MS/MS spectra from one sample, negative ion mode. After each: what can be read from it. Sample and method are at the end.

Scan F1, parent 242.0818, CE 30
> 25 %: [242.0821 [C14H12NO3- (precursor)]]
5–25 %: [227.0584 [C13H9NO3-•]]
≤ 5 %: [226.0243]
Interpretation: Likely formula C14H13NO3 ([M-H]-, ion C14H12NO3-). This scan alone may not settle the call. Confidence 0.82. Retention 0.5 min.

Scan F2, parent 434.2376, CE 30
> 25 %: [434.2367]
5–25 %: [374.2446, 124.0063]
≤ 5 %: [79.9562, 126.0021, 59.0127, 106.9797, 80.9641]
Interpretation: Candidate ion formulas, none certain: C24H36NO4S- (score 0.18, explains 91%). The spectrum may be mixed. Retention 0.5 min.

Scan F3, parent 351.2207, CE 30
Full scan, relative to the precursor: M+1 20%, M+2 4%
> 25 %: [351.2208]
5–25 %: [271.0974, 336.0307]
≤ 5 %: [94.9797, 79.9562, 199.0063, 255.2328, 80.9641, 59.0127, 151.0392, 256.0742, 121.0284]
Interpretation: Best ion formula, uncertain: C17H35O5S-. Another ion of the same compound would help confirm this. Retention 0.5 min.

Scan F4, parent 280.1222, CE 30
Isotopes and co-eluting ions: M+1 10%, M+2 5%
> 25 %: [172.1335 [C9H18NO2- (loss of C2H4O3S)]]
5–25 %: [280.1223 [C11H22NO5S- (precursor)], 126.1277 [C8H16N- (loss of C3H6O5S)]]
≤ 5 %: [262.2263, 59.0127]
Interpretation: Best ion formula, uncertain: C11H22NO5S-. Confidence 0.56. Retention 0.5 min.

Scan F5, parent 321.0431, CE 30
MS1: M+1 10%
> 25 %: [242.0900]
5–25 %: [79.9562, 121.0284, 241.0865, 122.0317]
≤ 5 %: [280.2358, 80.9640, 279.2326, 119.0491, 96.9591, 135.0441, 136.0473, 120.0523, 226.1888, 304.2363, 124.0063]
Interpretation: Likely formula C15H14O6S ([M-H]-, ion C15H13O6S-). Much of the strong signal is not assigned to this ion. Retention 0.5 min.

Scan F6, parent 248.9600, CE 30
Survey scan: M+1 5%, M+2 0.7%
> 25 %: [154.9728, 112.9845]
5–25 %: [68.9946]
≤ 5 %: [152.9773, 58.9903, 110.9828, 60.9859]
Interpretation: Likely inorganic or metal-containing ion. Confidence 0.80. Retention 0.6 min.

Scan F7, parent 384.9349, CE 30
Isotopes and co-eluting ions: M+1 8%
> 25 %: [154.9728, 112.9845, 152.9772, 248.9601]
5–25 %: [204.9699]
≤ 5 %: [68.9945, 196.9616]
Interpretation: Likely inorganic or metal-containing ion. Confidence 0.80. Retention 0.6 min.

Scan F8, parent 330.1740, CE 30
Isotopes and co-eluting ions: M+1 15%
> 25 %: [330.1742 [C16H28NO4S- (precursor)]]
≤ 5 %: [124.0063 [C2H6NO3S-], 79.9561, 106.9799 [C2H3O3S-], 80.9641 [HO3S-]]
Interpretation: A weak lead: FA 14:2 amide of taurine, C16H29NO4S, [M-H]-. Confidence 0.71. Retention 0.6 min.

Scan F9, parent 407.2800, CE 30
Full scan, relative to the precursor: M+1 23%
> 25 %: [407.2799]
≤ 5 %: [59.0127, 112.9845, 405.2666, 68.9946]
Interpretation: The ion is C24H39O5-. Retention 0.6 min.

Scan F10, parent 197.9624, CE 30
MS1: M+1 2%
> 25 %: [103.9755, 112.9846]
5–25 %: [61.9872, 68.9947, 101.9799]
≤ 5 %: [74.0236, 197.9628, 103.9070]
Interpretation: Likely inorganic or metal-containing ion. Confidence 0.80. Retention 0.6 min.

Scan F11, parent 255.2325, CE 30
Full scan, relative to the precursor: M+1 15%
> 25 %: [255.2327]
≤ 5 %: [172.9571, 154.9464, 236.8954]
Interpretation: The ion is C16H31O2-. Retention 0.7 min.

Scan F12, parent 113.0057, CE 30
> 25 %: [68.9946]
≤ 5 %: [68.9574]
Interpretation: Likely multiply charged ion. Another ion of the same compound would help confirm this. Confidence 0.90. The spectrum may be mixed. Retention 0.7 min.

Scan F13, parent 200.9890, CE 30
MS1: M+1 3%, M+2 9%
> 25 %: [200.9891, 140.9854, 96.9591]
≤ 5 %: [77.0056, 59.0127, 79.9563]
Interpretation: Likely inorganic or metal-containing ion. Confidence 0.80. Retention 0.7 min.

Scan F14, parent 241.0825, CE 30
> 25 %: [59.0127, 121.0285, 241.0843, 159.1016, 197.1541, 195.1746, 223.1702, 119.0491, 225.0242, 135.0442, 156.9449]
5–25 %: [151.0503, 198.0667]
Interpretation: [M-H]- of C10H14N2O5; best candidate, uncertain: Thymidine, Cc1cn(C2CC(O)C(CO)O2)c(=O)[nH]c1=O. The spectrum may be mixed. Retention 0.8 min.

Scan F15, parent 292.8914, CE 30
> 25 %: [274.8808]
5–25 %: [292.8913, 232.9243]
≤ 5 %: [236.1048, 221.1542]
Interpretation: Likely inorganic or metal-containing ion. Confidence 0.80. Retention 0.8 min.

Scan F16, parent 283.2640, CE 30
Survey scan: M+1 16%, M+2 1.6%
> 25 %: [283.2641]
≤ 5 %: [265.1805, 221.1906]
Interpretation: The ion is C18H35O2-. Retention 0.8 min.

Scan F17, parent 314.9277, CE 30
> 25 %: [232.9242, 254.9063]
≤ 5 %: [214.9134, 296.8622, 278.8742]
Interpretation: Likely inorganic or metal-containing ion. Confidence 0.80. Retention 0.8 min.

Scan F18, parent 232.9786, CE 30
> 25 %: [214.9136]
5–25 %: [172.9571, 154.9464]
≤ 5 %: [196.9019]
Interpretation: Likely inorganic or metal-containing ion. Confidence 0.80. The spectrum may be mixed. Retention 0.8 min.

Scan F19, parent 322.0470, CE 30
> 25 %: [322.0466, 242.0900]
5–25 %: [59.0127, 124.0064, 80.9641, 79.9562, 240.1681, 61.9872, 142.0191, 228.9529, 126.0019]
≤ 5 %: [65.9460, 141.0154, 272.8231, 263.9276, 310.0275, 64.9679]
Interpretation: Neutral losses: SO3 to 242.0900. Retention 0.8 min.

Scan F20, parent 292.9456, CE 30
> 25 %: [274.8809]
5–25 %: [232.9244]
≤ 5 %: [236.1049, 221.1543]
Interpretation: Likely inorganic or metal-containing ion. Confidence 0.80. The spectrum may be mixed. Retention 0.8 min.

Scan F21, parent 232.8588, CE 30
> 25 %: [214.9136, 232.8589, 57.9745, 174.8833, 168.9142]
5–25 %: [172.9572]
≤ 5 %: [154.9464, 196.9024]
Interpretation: Likely inorganic or metal-containing ion. Confidence 0.80. The spectrum may be mixed. Retention 0.9 min.

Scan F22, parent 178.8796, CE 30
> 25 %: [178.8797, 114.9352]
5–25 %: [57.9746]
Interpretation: Likely inorganic or metal-containing ion. This scan alone may not settle the call. Confidence 0.77. Retention 0.9 min.

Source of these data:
Organism or sample type: Mus musculus
Acquired on: Thermo Q Exactive HF-X Orbitrap
Study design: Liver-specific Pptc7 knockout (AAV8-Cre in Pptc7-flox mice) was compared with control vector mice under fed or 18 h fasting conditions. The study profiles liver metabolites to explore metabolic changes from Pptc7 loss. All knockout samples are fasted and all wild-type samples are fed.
Treatment: fasting 18 h
Material: Liver
Extract: acetonitrile/methanol/water 4/4/2
Genotype: hepatic Pptc7 knockout
Method: HILIC negative mode
Study: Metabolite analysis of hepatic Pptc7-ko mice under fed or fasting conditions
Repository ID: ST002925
